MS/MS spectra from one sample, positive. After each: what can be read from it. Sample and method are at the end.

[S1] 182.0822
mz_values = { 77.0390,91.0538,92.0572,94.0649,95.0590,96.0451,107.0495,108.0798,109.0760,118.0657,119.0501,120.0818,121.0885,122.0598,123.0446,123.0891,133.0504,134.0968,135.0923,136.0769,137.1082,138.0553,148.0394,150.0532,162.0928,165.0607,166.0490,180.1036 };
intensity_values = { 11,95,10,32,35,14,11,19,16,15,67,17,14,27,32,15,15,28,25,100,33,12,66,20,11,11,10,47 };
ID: C9H12NO3+; most likely C9H11NO3 as [M+H]+. No structure assigned. Confidence 0.70. Retention 0.4 min.
Chance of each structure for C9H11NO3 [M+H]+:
- 3-Hydroxyphenylalanine, NC(Cc1cccc(O)c1)C(=O)O 0.06
- o-Tyrosine, NC(Cc1ccccc1O)C(=O)O 0.04
- not listed 0.90
Peak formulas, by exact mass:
- 77.0390 C6H5+
- 91.0538 C7H7+ (loss of C2H5NO3)
- 94.0649 C6H8N+ (loss of C3H4O3)
- 96.0451 C5H6NO+ (loss of C4H6O2)
- 107.0495 C7H7O+ (loss of C2H5NO2)
- 108.0798 C7H10N+ (loss of C2H2O3)
- 118.0657 C8H8N+ (loss of CH2O2 + H2O)
- 119.0501 C8H7O+ (loss of CH5NO2)
- 120.0818 C8H10N+ (loss of CH2O3)
- 122.0598 C7H8NO+ (loss of C2H4O2)
- 123.0446 C7H7O2+ (loss of C2H5NO)
- 136.0769 C8H10NO+ (loss of CH2O2)
- 138.0553 C7H8NO2+ (loss of C2H4O)
- 148.0394 C8H6NO2+ (loss of CH6O)
- 166.0490 C8H8NO3+ (loss of CH4)

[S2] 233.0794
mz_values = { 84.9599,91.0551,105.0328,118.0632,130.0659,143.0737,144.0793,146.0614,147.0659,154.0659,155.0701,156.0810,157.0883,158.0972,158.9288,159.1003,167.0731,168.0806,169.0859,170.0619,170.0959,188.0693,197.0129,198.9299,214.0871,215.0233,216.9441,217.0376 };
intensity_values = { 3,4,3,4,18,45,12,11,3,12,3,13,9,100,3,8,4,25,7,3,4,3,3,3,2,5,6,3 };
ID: Ion formula probably C11H14NaO4+. Another ion of the same compound would help confirm this. Much of the strong signal is not assigned to this ion. Retention 1.9 min.

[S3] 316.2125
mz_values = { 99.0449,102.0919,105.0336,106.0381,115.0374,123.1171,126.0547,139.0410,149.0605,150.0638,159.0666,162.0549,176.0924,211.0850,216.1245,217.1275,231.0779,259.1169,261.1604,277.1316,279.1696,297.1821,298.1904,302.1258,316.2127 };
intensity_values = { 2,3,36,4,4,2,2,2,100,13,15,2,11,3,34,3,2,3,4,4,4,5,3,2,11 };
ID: Tentatively COC(=O)CCC(=O)OCCN1C(C)(C)CC(O)CC1(C)C or a related isomer (C16H29NO5, [M+H]+). Confidence 0.52. Retention 1.5 min.
Chance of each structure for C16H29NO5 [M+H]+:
- COC(=O)CCC(=O)OCCN1C(C)(C)CC(O)CC1(C)C 0.41
- C=C(CC(=O)OC)OOCCN1C(C)(C)CC(O)CC1(C)C 0.07
- COC(=O)CCC(=O)OCCN1C(C)(C)CCC(O)C1(C)C 0.05
- not listed 0.47
Peak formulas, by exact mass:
- 105.0336 C7H5O+
- 115.0374 C5H7O3+
- 149.0605 C9H9O2+
- 159.0666 C7H11O4+
- 176.0924 C7H14NO4+
- 216.1245 C10H18NO4+
- 316.2127 C16H30NO5+ precursor

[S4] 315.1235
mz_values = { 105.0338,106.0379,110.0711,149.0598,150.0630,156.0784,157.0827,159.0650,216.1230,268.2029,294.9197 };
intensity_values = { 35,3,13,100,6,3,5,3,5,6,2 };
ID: Tentatively Diethylene glycol dibenzoate, O=C(OCCOCCOC(=O)c1ccccc1)c1ccccc1 (C18H18O5, [M+H]+). Confidence 0.53. Retention 1.1 min.
Chance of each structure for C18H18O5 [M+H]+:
- Diethylene glycol dibenzoate, O=C(OCCOCCOC(=O)c1ccccc1)c1ccccc1 0.53
- not listed 0.47
Peak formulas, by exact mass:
- 105.0338 C7H5O+
- 149.0598 C9H9O2+

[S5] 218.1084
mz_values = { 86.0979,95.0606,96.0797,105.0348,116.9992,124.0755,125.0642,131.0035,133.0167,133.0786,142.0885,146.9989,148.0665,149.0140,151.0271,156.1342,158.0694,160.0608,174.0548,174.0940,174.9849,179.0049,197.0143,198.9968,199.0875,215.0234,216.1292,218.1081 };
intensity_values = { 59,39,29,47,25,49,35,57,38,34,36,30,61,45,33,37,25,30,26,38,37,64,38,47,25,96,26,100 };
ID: Small ions: 142.0885 C7H12NO2+, 86.0979 C5H12N+. Commonly read as 86.0979 (leucine or isoleucine immonium), though other structures fit. Retention 0.6 min.

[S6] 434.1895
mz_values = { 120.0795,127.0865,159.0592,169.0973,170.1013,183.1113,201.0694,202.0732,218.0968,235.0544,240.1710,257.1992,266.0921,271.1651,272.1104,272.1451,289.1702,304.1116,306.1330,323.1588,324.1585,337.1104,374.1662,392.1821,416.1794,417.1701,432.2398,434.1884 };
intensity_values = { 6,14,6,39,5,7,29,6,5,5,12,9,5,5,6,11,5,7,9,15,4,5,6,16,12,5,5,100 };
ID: C17H32N5O4S2+; most likely C17H31N5O4S2 as [M+H]+. No structure assigned. This scan alone may not settle the call. Confidence 0.81. Retention 0.5 min.
Peak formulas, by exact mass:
- 120.0795 C8H10N+
- 127.0865 C6H11N2O+
- 159.0592 C6H11N2OS+
- 169.0973 C8H13N2O2+
- 235.0544 C11H11N2O2S+
- 240.1710 C12H22N3O2+
- 257.1992 C12H25N4O2+
- 266.0921 C7H16N5O4S+
- 271.1651 C13H23N2O4+
- 272.1451 C12H22N3O2S+
- 289.1702 C12H25N4O2S+
- 306.1330 C12H24N3O2S2+
- 323.1588 C12H27N4O2S2+
- 324.1585 C16H26N3S2+
- 374.1662 C15H28N5O2S2+ (loss of C2H4O2)
- 392.1821 C15H30N5O3S2+ (loss of C2H2O)
- 416.1794 C17H30N5O3S2+ (loss of H2O)
- 434.1884 C17H32N5O4S2+ precursor

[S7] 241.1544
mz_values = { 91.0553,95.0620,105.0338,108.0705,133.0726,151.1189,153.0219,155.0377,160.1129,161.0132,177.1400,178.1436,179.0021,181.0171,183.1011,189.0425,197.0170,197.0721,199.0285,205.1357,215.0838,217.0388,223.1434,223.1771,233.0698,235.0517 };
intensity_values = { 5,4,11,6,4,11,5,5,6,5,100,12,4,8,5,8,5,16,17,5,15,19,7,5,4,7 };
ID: Losses from the precursor: CH2O2 + H2O to 177.1400. Ranked ion formulas (unconfirmed): C12H21N2O3+ 0.61. The first would be C12H20N2O3 as [M+H]+. Assuming C12H21N2O3+: peaks explained: 223.1434 C12H19N2O2+, 205.1357 C12H17N2O+, 183.1011 C10H15O3+, 177.1400 C11H17N2+, 160.1129 C11H14N+, 105.0338 C7H5O+, 95.0620 C5H7N2+, 91.0553 C7H7+. Retention 1.9 min.

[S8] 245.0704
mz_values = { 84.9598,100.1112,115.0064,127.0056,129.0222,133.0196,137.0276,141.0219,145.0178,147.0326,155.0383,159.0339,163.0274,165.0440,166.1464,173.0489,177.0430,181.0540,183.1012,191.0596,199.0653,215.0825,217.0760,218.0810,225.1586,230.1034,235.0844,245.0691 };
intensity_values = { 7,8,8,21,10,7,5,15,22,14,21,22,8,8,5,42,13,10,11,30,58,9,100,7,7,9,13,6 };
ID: Likely metal adduct ion. This scan alone may not settle the call. Confidence 0.83. Retention 0.9 min.

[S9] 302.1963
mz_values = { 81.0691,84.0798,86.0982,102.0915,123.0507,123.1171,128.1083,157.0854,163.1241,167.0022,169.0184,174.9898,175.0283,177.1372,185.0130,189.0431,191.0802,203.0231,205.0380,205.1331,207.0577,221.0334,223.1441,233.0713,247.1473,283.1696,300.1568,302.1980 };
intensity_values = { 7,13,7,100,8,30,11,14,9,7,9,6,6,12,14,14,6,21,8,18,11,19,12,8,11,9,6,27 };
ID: Ion formula probably C15H28NO5+. This scan alone may not settle the call. Confidence 0.79. Retention 0.8 min.
Peak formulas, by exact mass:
- 81.0691 C6H9+
- 84.0798 C5H10N+
- 86.0982 C5H12N+
- 102.0915 C5H12NO+
- 123.1171 C9H15+
- 128.1083 C7H14NO+
- 157.0854 C8H13O3+
- 302.1980 C15H28NO5+ precursor

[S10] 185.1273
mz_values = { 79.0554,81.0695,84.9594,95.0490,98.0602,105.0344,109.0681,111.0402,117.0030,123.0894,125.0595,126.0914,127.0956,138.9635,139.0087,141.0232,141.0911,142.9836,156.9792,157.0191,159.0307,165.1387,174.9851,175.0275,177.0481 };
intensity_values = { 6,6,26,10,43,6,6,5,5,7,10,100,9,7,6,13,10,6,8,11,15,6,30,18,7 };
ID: Tentatively N-[3-(2-oxopyrrolidin-1-yl)propyl]acetamide, CC(=O)NCCCN1CCCC1=O (C9H16N2O2, [M+H]+). Confidence 0.69. Retention 0.7 min.
Chance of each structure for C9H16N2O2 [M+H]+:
- N-[3-(2-oxopyrrolidin-1-yl)propyl]acetamide, CC(=O)NCCCN1CCCC1=O 0.69
- not listed 0.31
Peak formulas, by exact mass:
- 79.0554 C6H7+
- 81.0695 C6H9+
- 95.0490 C6H7O+ (loss of C3H10N2O)
- 98.0602 C5H8NO+ (loss of C4H9NO)
- 125.0595 C7H9O2+ (loss of C2H8N2)
- 126.0914 C7H12NO+ (loss of C2H5NO)
- 141.0911 C8H13O2+ (loss of CH4N2)

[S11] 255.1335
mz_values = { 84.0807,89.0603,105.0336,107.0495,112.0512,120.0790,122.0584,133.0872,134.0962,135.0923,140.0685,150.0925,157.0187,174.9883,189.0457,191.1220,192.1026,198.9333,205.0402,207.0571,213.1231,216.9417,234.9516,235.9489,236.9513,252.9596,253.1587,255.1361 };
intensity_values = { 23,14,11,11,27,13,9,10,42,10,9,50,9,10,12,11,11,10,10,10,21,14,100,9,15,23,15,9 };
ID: Ion formula probably C12H19N2O4+. This scan alone may not settle the call. Confidence 0.78. Retention 0.8 min.
Chance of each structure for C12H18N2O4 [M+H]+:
- pyrraline, NC(CCCCn1c(C=O)ccc1CO)C(=O)O 0.11
- not listed 0.89
Peak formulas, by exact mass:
- 84.0807 C5H10N+
- 89.0603 C4H9O2+
- 105.0336 C7H5O+
- 107.0495 C7H7O+
- 133.0872 C6H13O3+
- 134.0962 C9H12N+
- 135.0923 C8H11N2+
- 150.0925 C9H12NO+
- 192.1026 C11H14NO2+ (loss of CH5NO2)
- 213.1231 C10H17N2O3+ (loss of C2H2O)
- 255.1361 C12H19N2O4+ precursor

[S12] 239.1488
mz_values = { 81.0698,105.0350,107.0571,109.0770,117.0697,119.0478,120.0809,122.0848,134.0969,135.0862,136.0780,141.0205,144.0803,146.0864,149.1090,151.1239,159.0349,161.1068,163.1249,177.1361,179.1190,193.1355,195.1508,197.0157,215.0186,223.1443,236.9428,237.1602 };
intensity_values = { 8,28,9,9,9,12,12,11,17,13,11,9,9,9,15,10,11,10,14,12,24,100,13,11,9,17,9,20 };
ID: Small ions: 151.1239 C9H15N2+, 109.0770 C6H9N2+. Retention 0.8 min.

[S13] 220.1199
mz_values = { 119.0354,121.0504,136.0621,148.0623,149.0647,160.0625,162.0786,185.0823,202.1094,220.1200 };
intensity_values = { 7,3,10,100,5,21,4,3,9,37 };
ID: Tentatively Zeatin, CC(=CCNc1nc[nH]c2ncnc1-2)CO (C10H13N5O, [M+H]+). Class: Imidazopyrimidines. Confidence 0.58. Retention 0.3 min.
Chance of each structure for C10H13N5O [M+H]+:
- Zeatin, CC(=CCNc1nc[nH]c2ncnc1-2)CO 0.58
- 3-ethyl-1-(7H-purin-6-yl)azetidin-3-ol, CCC1(O)CN(c2ncnc3nc[nH]c23)C1 0.09
- not listed 0.33
Peak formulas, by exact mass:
- 119.0354 C5H3N4+
- 136.0621 C5H6N5+ (loss of C5H8O)
- 148.0623 C6H6N5+ (loss of C4H8O)
- 160.0625 C7H6N5+ (loss of C3H8O)
- 202.1094 C10H12N5+ (loss of H2O)
- 220.1200 C10H14N5O+ precursor

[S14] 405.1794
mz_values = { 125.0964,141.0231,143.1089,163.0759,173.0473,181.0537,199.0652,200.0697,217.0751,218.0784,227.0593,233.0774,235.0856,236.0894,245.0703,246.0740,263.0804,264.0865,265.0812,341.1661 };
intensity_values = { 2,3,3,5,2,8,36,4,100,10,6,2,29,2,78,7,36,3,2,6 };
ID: Ranked ion formulas (unconfirmed): C19H25N4O6+ 0.09. Retention 1.0 min.

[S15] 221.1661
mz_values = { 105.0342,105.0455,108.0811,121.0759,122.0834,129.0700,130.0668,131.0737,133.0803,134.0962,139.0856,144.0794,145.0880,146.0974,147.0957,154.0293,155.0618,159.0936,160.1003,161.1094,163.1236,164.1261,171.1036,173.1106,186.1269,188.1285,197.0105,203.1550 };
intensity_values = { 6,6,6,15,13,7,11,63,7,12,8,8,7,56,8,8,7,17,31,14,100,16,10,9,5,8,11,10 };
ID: C13H21N2O+; most likely C13H20N2O as [M+H]+. No structure assigned. Confidence 0.79. Retention 1.9 min.
Peak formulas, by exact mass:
- 105.0342 C7H5O+
- 105.0455 C6H5N2+
- 108.0811 C7H10N+
- 121.0759 C7H9N2+
- 129.0700 C10H9+ (loss of C3H12N2O)
- 134.0962 C9H12N+ (loss of C4H9NO)
- 139.0856 C7H11N2O+ (loss of C6H10)
- 144.0794 C10H10N+ (loss of C3H11NO)
- 146.0974 C10H12N+ (loss of C3H9NO)
- 159.0936 C10H11N2+ (loss of C3H10O)
- 161.1094 C10H13N2+ (loss of C3H8O)
- 163.1236 C10H15N2+ (loss of C3H6O)
- 186.1269 C13H16N+ (loss of H2O + NH3)
- 203.1550 C13H19N2+ (loss of H2O)

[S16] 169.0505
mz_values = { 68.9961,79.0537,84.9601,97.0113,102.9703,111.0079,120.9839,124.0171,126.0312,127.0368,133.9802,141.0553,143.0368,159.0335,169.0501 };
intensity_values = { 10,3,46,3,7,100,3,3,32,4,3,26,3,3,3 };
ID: Tentatively 2,6-Dimethoxyquinone, COC1=CC(=O)C=C(OC)C1=O (C8H8O4, [M+H]+). Class: Organooxygen compounds. Confidence 0.59. Retention 1.6 min.
Chance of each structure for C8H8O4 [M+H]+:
- 2,6-Dimethoxyquinone, COC1=CC(=O)C=C(OC)C1=O 0.59
- 2,5-Dimethoxy-1,4-benzoquinone, COC1=CC(=O)C(OC)=CC1=O 0.14
- 4,5-dimethoxycyclohexa-3,5-diene-1,2-dione, COC1=CC(=O)C(=O)C=C1OC 0.05
- 3,5-dimethoxycyclohexa-3,5-diene-1,2-dione, COC1=CC(=O)C(=O)C(OC)=C1 0.04
- not listed 0.18
Peak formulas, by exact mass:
- 68.9961 C3HO2+
- 111.0079 C5H3O3+ (loss of C3H6O)
- 141.0553 C7H9O3+ (loss of CO)
- 169.0501 C8H9O4+ precursor

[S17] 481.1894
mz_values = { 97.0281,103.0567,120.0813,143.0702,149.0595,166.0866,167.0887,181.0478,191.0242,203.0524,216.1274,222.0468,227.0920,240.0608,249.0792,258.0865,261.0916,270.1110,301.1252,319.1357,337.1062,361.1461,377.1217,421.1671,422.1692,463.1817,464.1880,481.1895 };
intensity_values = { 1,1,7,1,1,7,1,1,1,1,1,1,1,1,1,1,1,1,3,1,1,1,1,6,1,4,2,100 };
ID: Losses from the precursor: H2O to 463.1817, C2H4O2 to 421.1671, C6H12O6 to 301.1252. Retention 0.5 min.

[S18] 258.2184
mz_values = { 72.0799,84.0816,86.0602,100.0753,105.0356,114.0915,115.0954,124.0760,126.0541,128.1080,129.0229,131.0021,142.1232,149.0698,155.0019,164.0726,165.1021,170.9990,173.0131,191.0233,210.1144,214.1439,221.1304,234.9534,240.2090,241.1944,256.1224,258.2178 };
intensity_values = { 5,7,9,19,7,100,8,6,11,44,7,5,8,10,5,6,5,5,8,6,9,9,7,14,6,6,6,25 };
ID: C13H28N3O2+; most likely C13H27N3O2 as [M+H]+. No structure assigned. Confidence 0.85. Retention 0.5 min.
Peak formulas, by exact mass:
- 72.0799 C4H10N+
- 84.0816 C5H10N+
- 86.0602 C4H8NO+
- 100.0753 C5H10NO+
- 114.0915 C6H12NO+
- 124.0760 C7H10NO+
- 126.0541 C6H8NO2+
- 128.1080 C7H14NO+
- 142.1232 C8H16NO+
- 240.2090 C13H26N3O+ (loss of H2O)
- 241.1944 C13H25N2O2+ (loss of NH3)
- 258.2178 C13H28N3O2+ precursor

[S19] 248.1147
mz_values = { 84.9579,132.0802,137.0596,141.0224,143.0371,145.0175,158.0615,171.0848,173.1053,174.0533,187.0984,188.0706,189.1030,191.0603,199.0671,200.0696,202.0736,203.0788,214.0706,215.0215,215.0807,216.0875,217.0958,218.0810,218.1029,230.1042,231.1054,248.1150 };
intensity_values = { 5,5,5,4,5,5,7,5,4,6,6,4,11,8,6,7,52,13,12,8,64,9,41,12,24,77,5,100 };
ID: C11H14N5O2+; most likely C11H13N5O2 as [M+H]+. No structure assigned. Confidence 0.73. Retention 0.9 min.
Chance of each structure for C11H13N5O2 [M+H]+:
- CC(CO)c1cn2c3nc[nH]c3c(=O)n(C)c2n1 (in silico) 0.17
- not listed 0.83
Peak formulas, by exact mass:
- 132.0802 C9H10N+
- 137.0596 C8H9O2+
- 187.0984 C10H11N4+ (loss of CH3NO2)
- 202.0736 C9H8N5O+ (loss of C2H6O)
- 214.0706 C10H8N5O+ (loss of CH6O)
- 216.0875 C10H10N5O+ (loss of CH4O)
- 218.1029 C10H12N5O+ (loss of CH2O)
- 230.1042 C11H12N5O+ (loss of H2O)
- 248.1150 C11H14N5O2+ precursor

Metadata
Sample origin: Homo sapiens
MS platform: impact
Run details: clinical group: type 1 diabetes; method: C18 reverse phase, positive ESI, Bruker Maxis Impact; material: feces; extract: methanol-water (1:1)
Data set: SEED Grants - - Fecal
